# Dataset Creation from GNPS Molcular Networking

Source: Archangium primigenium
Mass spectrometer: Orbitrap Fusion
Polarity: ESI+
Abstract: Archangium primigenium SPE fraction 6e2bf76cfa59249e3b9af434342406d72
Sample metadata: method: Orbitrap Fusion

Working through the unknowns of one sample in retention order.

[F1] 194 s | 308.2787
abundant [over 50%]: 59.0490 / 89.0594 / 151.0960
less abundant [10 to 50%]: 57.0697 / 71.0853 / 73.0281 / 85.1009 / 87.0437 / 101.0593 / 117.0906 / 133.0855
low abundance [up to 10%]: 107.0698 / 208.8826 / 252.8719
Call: Tentatively 2-[2-(2-decoxyethoxy)ethoxy]ethanol, CCCCCCCCCCOCCOCCOCCO or a related isomer (C16H34O4, [M+NH4]+). Class: Organooxygen compounds.
Candidates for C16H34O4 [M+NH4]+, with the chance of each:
  2-[2-(2-decoxyethoxy)ethoxy]ethanol, CCCCCCCCCCOCCOCCOCCO, p=14%
  something else, p=86%
Annotated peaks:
  57.0697 C4H9+
  59.0490 C3H7O+
  71.0853 C5H11+
  73.0281 C3H5O2+
  85.1009 C6H13+
  87.0437 C4H7O2+
  101.0593 C5H9O2+
  107.0698 C4H11O3+
  117.0906 C6H13O2+
  151.0960 C6H15O4+

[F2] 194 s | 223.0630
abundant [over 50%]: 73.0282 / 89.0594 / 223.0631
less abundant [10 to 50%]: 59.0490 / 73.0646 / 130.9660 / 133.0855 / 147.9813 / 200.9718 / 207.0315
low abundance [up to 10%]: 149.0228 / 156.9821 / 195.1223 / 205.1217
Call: Low-mass fragments fit 133.0855 C6H13O3+, 89.0594 C4H9O2+, 73.0646 C4H9O+, 73.0282 C3H5O2+, 59.0490 C3H7O+.

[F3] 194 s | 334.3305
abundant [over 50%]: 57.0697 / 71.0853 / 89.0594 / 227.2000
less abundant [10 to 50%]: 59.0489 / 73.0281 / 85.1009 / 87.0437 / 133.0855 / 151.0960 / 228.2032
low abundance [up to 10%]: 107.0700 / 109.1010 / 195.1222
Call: C19H44NO3+; most likely C19H40O3 as [M+NH4]+. No structure assigned.
Candidates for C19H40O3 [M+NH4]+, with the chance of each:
  2-(2-pentadecoxyethoxy)ethanol, CCCCCCCCCCCCCCCOCCOCCO, p=46%
  something else, p=54%
Annotated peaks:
  57.0697 C4H9+
  59.0489 C3H7O+
  71.0853 C5H11+
  73.0281 C3H5O2+
  85.1009 C6H13+
  87.0437 C4H7O2+
  107.0700 C4H11O3+
  109.1010 C8H13+

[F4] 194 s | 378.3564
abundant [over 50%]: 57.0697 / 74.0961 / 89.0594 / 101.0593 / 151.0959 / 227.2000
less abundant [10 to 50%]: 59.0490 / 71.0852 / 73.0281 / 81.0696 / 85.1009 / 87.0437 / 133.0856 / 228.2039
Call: Tentative composition C21H48NO4+.
Annotated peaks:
  57.0697 C4H9+
  59.0490 C3H7O+
  71.0852 C5H11+
  73.0281 C3H5O2+
  81.0696 C6H9+
  85.1009 C6H13+
  87.0437 C4H7O2+
  101.0593 C5H9O2+
  151.0959 C6H15O4+

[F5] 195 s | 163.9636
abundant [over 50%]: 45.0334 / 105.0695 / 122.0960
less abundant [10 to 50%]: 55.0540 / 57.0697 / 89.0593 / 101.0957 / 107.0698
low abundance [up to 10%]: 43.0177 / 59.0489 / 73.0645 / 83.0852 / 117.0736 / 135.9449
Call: No annotation.

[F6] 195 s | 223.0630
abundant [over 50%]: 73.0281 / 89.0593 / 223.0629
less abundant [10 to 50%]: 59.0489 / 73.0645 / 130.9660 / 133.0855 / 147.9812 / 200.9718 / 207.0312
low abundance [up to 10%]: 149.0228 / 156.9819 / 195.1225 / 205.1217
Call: Low-mass fragments fit 133.0855 C6H13O3+, 89.0593 C4H9O2+, 73.0645 C4H9O+, 73.0281 C3H5O2+, 59.0489 C3H7O+.

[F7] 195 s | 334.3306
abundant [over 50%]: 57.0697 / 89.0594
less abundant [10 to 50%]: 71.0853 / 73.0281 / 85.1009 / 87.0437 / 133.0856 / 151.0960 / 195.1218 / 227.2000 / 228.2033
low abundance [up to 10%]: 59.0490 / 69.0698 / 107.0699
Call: C19H44NO3+; most likely C19H40O3 as [M+NH4]+. No structure assigned.
Candidates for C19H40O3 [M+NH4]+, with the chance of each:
  2-(2-pentadecoxyethoxy)ethanol, CCCCCCCCCCCCCCCOCCOCCO, p=46%
  something else, p=54%
Annotated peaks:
  57.0697 C4H9+
  59.0490 C3H7O+
  69.0698 C5H9+
  71.0853 C5H11+
  73.0281 C3H5O2+
  85.1009 C6H13+
  87.0437 C4H7O2+
  107.0699 C4H11O3+

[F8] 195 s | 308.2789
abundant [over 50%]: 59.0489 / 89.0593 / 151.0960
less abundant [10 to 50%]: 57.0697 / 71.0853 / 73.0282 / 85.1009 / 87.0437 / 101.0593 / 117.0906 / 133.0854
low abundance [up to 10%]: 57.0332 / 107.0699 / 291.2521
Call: Tentatively 2-[2-(2-decoxyethoxy)ethoxy]ethanol, CCCCCCCCCCOCCOCCOCCO or a related isomer (C16H34O4, [M+NH4]+).
Candidates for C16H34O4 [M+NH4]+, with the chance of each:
  2-[2-(2-decoxyethoxy)ethoxy]ethanol, CCCCCCCCCCOCCOCCOCCO, p=14%
  something else, p=86%
Annotated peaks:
  57.0332 C3H5O+
  57.0697 C4H9+
  59.0489 C3H7O+
  71.0853 C5H11+
  73.0282 C3H5O2+
  85.1009 C6H13+
  87.0437 C4H7O2+
  101.0593 C5H9O2+
  107.0699 C4H11O3+
  117.0906 C6H13O2+
  151.0960 C6H15O4+
  291.2521 C16H35O4+

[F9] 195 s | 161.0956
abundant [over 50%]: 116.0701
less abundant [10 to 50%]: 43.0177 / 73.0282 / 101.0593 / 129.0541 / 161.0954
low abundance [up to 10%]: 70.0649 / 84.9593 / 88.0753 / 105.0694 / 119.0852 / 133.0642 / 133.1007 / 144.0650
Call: Tentative composition C11H13O+. The call may need more than this one scan. Some main peaks are unassigned, so the spectrum may be mixed.

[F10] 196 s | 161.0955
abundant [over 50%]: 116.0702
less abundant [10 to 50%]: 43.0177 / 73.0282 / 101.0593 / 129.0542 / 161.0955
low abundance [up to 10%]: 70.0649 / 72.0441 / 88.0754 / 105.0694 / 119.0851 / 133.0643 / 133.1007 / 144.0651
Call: Tentative composition C11H13O+. The call may need more than this one scan. Some main peaks are unassigned, so the spectrum may be mixed.

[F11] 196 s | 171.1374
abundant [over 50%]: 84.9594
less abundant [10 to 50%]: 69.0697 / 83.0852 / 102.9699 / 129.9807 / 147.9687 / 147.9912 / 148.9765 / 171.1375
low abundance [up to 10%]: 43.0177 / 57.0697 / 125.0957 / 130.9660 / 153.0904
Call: C10H19O2+; most likely C10H18O2 as [M+H]+. No structure assigned. Some main peaks are unassigned, so the spectrum may be mixed.

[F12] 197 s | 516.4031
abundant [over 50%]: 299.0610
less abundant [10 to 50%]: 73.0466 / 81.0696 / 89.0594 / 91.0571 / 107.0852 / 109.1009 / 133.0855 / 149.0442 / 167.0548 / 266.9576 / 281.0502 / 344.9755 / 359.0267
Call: Low-mass fragments fit 149.0442 C5H9O5+, 133.0855 C6H13O3+, 109.1009 C8H13+, 107.0852 C8H11+, 89.0594 C4H9O2+, 81.0696 C6H9+.

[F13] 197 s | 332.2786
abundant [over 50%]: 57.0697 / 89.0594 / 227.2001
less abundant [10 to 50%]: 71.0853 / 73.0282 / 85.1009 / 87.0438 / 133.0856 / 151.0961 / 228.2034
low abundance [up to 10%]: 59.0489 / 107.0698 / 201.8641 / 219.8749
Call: Tentative composition C18H38NO4+.
Annotated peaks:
  57.0697 C4H9+
  59.0489 C3H7O+
  71.0853 C5H11+
  73.0282 C3H5O2+
  85.1009 C6H13+
  87.0438 C4H7O2+
  107.0698 C4H11O3+
  151.0961 C6H15O4+
  227.2001 C14H27O2+

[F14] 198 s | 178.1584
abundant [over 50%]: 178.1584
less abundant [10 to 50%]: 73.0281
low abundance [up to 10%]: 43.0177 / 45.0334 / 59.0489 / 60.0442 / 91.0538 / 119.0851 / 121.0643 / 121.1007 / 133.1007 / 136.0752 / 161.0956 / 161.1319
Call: C12H20N+; most likely C12H19N as [M+H]+. No structure assigned.

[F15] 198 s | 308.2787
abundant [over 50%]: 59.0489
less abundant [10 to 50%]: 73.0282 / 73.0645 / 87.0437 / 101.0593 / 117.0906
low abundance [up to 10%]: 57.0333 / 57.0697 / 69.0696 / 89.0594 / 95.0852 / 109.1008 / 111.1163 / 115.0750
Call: Tentative composition C16H38NO4+.
Annotated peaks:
  57.0333 C3H5O+
  57.0697 C4H9+
  59.0489 C3H7O+
  73.0282 C3H5O2+
  73.0645 C4H9O+
  87.0437 C4H7O2+
  95.0852 C7H11+
  101.0593 C5H9O2+
  115.0750 C6H11O2+
  117.0906 C6H13O2+

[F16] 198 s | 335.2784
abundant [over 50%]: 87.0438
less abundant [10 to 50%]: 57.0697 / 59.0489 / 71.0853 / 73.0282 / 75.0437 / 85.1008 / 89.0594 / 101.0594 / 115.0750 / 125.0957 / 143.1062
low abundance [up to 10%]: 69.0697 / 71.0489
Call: Tentative formulas, best first: C18H39O5+ (100% of fragment height). Top candidate: [M+H]+ of C18H38O5. Assuming C18H39O5+: main product ions: 143.1062 C8H15O2+, 125.0957 C8H13O+, 115.0750 C6H11O2+, 101.0594 C5H9O2+, 87.0438 C4H7O2+, 85.1008 C6H13+, 75.0437 C3H7O2+, 73.0282 C3H5O2+, 71.0853 C5H11+, 71.0489 C4H7O+, 69.0697 C5H9+, 59.0489 C3H7O+, 57.0697 C4H9+.

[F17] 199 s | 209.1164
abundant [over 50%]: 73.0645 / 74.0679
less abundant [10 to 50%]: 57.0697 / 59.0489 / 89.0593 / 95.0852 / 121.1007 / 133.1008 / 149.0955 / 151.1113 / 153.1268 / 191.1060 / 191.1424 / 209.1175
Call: C12H17O3+; most likely C12H16O3 as [M+H]+. No structure assigned.
Annotated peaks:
  57.0697 C4H9+
  59.0489 C3H7O+
  73.0645 C4H9O+
  95.0852 C7H11+
  121.1007 C9H13+
  133.1008 C10H13+
  149.0955 C10H13O+
  151.1113 C10H15O+
  153.1268 C10H17O+
  191.1060 C12H15O2+
  209.1175 precursor

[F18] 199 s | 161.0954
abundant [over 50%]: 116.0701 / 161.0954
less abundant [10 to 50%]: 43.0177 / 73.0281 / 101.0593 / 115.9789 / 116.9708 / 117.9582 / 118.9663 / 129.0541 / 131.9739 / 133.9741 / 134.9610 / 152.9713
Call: Tentative composition C11H13O+. The call may need more than this one scan. Some main peaks are unassigned, so the spectrum may be mixed.

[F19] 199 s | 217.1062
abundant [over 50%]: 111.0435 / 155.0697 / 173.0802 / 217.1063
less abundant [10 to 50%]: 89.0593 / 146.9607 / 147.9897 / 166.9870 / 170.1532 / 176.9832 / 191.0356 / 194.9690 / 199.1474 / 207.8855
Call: Tentative composition C10H17O5+. Some main peaks are unassigned, so the spectrum may be mixed.

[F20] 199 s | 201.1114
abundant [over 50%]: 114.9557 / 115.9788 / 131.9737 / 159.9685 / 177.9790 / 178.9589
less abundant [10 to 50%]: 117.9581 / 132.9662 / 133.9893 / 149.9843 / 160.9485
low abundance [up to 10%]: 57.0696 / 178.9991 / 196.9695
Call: Ion formula C10H17O4+; adduct and structure open. This scan alone may not settle the call. Some main peaks are unassigned, so the spectrum may be mixed.

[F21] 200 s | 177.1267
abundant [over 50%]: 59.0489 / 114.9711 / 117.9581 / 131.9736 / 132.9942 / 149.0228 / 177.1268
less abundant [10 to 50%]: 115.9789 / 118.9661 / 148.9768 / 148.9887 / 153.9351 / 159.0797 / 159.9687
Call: Ion formula C12H17O+; adduct and structure open. This scan alone may not settle the call. Some main peaks are unassigned, so the spectrum may be mixed.

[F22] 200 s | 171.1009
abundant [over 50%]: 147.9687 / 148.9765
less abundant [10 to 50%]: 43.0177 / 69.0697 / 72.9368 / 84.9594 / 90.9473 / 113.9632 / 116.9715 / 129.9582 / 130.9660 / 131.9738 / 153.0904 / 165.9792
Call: C9H15O3+; most likely C9H14O3 as [M+H]+. No structure assigned. Some main peaks are unassigned, so the spectrum may be mixed.

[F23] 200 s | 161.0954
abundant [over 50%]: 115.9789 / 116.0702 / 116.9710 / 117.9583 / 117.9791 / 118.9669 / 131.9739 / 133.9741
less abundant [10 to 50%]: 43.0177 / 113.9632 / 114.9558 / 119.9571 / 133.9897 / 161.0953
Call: Ion formula C11H13O+; adduct and structure open. This ion alone may not settle the call. Some main peaks are unassigned, so the spectrum may be mixed.

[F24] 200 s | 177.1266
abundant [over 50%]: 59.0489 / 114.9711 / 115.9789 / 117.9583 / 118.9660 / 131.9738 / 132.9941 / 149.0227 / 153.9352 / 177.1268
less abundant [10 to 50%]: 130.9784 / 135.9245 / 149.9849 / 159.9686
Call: Ion formula C12H17O+; adduct and structure open. This scan alone may not settle the call. Some main peaks are unassigned, so the spectrum may be mixed.

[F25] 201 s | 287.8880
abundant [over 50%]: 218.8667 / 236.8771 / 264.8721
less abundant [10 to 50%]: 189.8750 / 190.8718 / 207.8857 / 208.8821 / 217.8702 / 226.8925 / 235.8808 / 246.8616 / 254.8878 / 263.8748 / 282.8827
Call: Likely inorganic or metal-containing ion.

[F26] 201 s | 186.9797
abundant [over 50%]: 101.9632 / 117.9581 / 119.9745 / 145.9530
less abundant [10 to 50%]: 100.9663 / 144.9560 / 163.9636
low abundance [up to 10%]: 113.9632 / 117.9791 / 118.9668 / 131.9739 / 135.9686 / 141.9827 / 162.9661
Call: Likely inorganic or metal-containing ion.

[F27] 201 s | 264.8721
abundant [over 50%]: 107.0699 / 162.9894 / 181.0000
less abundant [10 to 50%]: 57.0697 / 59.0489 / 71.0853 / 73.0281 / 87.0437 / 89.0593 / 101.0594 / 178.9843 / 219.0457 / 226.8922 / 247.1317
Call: Low-mass fragments fit 59.0489 C3H7O+, 57.0697 C4H9+.

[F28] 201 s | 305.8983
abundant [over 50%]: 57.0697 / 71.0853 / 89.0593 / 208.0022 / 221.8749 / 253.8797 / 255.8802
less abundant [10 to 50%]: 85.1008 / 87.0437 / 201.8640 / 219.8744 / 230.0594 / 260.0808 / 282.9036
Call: Likely inorganic or metal-containing ion. This scan alone may not settle the call.

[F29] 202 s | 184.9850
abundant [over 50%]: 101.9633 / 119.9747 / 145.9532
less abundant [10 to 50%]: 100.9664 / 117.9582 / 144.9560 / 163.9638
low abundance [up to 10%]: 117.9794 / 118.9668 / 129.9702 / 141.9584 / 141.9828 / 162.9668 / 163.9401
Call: Likely inorganic or metal-containing ion.
